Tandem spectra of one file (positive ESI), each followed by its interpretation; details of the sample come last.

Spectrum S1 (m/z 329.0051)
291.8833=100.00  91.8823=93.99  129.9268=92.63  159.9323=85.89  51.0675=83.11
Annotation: Likely inorganic or metal-containing ion. Estimated probability 0.65. RT = 0.6 min CE 21.

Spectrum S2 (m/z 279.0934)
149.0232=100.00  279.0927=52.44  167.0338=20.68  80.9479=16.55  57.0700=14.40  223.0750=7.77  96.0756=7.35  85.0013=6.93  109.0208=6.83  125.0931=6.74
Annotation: Ion formula probably C18H16OP+. The call may need more than this one scan. Some main peaks are unassigned, so the spectrum may be mixed. The spectrum may be mixed. RT = 0.5 min CE 21.

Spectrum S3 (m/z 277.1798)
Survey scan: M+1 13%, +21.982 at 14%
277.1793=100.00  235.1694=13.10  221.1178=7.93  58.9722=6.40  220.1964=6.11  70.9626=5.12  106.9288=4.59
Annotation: Neutral losses: C2H2O to 235.1694, C4H8 to 221.1178. Ion formula probably C17H25O3+. RT = 0.5 min CE 21.

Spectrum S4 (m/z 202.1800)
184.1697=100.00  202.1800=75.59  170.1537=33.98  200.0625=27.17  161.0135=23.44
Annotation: Neutral losses: H2O to 184.1697, CH4O to 170.1537. C11H24NO2+; most likely C11H23NO2 as [M+H]+. No structure assigned. Estimated probability 0.73. The spectrum may be mixed. RT = 0.4 min CE 21.
Chance of each structure for C11H23NO2 [M+H]+: 0.11 11-aminoundecanoicacid, NCCCCCCCCCCC(=O)O; 0.89 something else

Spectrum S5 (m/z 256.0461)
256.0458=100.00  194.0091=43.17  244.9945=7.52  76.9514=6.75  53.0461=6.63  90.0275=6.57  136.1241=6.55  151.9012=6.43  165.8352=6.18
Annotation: Ranked ion formulas (unconfirmed): C11H14NO2S2+ (score 0.18, explains 37%). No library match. The spectrum may be mixed. RT = 0.6 min CE 21.

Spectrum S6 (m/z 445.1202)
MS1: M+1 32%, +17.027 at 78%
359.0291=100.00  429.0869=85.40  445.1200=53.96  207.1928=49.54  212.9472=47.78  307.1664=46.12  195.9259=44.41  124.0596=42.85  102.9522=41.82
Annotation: Likely siloxane background ion. This scan alone may not settle the call. Estimated probability 0.93. RT = 0.6 min CE 21.

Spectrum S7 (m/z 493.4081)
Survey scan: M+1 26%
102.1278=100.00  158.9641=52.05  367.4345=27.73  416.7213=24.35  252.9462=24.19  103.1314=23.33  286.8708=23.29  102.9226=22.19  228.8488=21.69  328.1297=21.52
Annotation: Ion formula probably C30H54NO4+. The selected precursor is its M+1 isotope peak. RT = 0.5 min CE 21.

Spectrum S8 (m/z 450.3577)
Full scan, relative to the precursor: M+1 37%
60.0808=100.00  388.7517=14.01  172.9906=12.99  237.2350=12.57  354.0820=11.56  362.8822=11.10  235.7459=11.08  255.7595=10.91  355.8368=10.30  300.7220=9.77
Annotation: Ion formula probably C27H48NO4+. Estimated probability 0.72. RT = 0.5 min CE 21.

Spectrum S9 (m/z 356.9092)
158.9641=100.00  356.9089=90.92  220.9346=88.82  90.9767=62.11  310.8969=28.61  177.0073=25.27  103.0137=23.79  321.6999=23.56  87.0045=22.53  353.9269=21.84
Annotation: Likely inorganic or metal-containing ion. This scan alone may not settle the call. Estimated probability 0.78. RT = 0.5 min CE 21.

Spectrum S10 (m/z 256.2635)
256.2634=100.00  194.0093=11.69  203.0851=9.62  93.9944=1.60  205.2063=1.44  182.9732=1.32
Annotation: Ion formula probably C16H34NO+. The spectrum may be mixed. RT = 0.5 min CE 21.

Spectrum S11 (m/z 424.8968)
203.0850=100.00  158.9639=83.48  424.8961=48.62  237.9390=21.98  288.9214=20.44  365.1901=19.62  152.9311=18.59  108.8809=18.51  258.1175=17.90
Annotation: Likely inorganic or metal-containing ion. This scan alone may not settle the call. Estimated probability 0.78. RT = 0.5 min CE 21.

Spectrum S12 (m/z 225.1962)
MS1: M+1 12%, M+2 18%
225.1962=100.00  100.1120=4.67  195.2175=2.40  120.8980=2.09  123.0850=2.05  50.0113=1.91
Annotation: Ion formula probably C13H25N2O+. RT = 0.5 min CE 21.

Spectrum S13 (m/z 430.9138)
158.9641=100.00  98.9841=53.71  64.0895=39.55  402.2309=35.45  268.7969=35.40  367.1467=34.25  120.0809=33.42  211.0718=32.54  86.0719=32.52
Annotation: Likely inorganic or metal-containing ion. This scan alone may not settle the call. Estimated probability 0.78. RT = 0.4 min CE 21.

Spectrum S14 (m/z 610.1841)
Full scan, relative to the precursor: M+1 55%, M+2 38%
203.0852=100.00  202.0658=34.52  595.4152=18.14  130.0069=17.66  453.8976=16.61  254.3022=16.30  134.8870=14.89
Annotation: Likely siloxane background ion. This scan alone may not settle the call. Estimated probability 0.93. RT = 0.5 min CE 21.

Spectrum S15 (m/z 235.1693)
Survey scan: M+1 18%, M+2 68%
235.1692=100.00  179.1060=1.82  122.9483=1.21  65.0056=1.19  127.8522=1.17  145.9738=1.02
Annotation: Neutral losses: C4H8 to 179.1060. Ion formula probably C15H23O2+. RT = 0.5 min CE 21.

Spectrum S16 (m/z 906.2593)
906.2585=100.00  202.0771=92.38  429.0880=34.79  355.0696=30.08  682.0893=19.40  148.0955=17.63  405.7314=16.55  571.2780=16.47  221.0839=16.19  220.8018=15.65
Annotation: Likely siloxane background ion. This scan alone may not settle the call. Estimated probability 0.93. RT = 0.5 min CE 21.

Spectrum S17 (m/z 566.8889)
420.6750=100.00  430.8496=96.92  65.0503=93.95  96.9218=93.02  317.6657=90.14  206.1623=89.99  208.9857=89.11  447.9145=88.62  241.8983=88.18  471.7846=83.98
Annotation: Likely inorganic or metal-containing ion. Estimated probability 0.65. RT = 0.6 min CE 21.

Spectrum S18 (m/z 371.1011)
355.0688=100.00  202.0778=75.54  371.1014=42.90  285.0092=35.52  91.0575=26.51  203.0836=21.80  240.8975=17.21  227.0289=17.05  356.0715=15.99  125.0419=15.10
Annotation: Likely siloxane background ion. This scan alone may not settle the call. Estimated probability 0.93. RT = 0.5 min CE 21.

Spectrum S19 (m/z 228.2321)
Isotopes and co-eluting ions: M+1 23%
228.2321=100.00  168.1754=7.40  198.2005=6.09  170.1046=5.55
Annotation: Ion formula probably C14H30NO+. RT = 0.5 min CE 21.

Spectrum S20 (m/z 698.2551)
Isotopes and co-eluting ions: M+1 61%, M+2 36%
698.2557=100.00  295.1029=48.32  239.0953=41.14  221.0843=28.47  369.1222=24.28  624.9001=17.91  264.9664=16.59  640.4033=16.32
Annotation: Likely siloxane background ion. This scan alone may not settle the call. Estimated probability 0.93. RT = 0.5 min CE 21.

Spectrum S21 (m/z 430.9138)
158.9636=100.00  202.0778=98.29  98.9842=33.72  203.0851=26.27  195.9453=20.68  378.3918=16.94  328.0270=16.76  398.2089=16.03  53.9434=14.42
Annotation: Likely inorganic or metal-containing ion. This scan alone may not settle the call. Estimated probability 0.78. The spectrum may be mixed. RT = 0.5 min CE 21.

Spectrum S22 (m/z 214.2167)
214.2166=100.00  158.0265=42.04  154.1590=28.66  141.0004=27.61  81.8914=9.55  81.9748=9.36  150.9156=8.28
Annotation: Ion formula probably C13H28NO+. The spectrum may be mixed. RT = 0.4 min CE 21.

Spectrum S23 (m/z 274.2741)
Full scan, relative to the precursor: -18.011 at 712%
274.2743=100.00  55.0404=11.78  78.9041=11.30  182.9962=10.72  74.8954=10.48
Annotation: Ion formula probably C16H36NO2+. RT = 0.4 min CE 21.

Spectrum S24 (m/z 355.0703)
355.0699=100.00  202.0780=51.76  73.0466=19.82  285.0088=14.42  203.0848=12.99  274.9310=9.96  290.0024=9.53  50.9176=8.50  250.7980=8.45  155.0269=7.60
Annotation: Likely siloxane background ion. This scan alone may not settle the call. Estimated probability 0.93. RT = 0.5 min CE 21.

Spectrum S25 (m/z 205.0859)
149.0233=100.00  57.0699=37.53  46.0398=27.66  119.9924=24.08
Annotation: Neutral losses: C4H8 to 149.0233. Ion formula C12H13O3+; adduct and structure open. Estimated probability 0.92. RT = 0.4 min CE 21.
Chance of each structure for C12H14O4 [M+H-H2O]+: 0.30 Diethyl phthalate, CCOC(=O)c1ccccc1C(=O)OCC; 0.06 Monobutyl phthalate, CCCCOC(=O)c1ccccc1C(=O)O; 0.64 something else

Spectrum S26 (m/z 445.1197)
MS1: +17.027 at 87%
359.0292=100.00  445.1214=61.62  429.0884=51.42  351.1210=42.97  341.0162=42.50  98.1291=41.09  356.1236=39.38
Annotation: Likely siloxane background ion. This scan alone may not settle the call. Estimated probability 0.93. RT = 0.4 min CE 21.

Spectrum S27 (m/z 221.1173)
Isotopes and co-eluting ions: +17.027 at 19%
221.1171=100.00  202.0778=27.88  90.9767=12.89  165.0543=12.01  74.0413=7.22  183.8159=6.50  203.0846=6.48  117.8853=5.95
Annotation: Neutral losses: C4H8 to 165.0543. Ion formula probably C13H17O3+. Possibly formed in the source. RT = 0.6 min CE 21.

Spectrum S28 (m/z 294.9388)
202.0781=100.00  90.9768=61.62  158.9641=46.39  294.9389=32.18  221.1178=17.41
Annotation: Likely salt cluster ion: C4O4F6Na3+. Estimated probability 0.95. RT = 0.5 min CE 21.

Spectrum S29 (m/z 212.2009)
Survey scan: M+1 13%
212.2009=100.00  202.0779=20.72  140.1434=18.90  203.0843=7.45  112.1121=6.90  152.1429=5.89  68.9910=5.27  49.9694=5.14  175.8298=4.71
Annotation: Ion formula C13H26NO+; adduct and structure open. This scan alone may not settle the call. RT = 0.5 min CE 21.

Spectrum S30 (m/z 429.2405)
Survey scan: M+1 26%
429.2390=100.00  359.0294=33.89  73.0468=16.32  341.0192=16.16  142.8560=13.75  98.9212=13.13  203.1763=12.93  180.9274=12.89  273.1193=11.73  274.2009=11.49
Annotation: Likely siloxane background ion. This scan alone may not settle the call. Estimated probability 0.93. RT = 0.4 min CE 21.

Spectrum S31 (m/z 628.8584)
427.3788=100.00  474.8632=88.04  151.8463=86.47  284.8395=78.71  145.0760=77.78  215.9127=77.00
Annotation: Likely inorganic or metal-containing ion. Estimated probability 0.65. RT = 0.5 min CE 21.

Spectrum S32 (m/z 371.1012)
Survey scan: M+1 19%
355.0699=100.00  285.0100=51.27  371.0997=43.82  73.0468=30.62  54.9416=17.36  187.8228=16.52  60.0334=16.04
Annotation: Likely siloxane background ion. Estimated probability 0.95. RT = 0.4 min CE 21.

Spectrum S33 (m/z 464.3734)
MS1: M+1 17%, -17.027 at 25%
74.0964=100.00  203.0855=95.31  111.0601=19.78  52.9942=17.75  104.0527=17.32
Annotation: Ion formula probably C28H50NO4+. This scan alone may not settle the call. RT = 0.5 min CE 21.

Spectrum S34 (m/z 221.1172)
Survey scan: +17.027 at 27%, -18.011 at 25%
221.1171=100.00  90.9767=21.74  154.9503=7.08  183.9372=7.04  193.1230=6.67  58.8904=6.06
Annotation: Neutral losses: CO to 193.1230. Ion formula probably C13H17O3+. Possibly formed in the source. RT = 0.4 min CE 21.

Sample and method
Organism: Homo sapiens; human cytomegalovirus
Mass spectrometer: Thermo Orbitrap Exploris 240
Method: positive mode, reversed phase C18
Time: 72 hours post infection
Dose: 100 ug/mL
Treatment: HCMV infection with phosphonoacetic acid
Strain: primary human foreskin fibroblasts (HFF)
Material: cultured primary fibroblast cells
Study: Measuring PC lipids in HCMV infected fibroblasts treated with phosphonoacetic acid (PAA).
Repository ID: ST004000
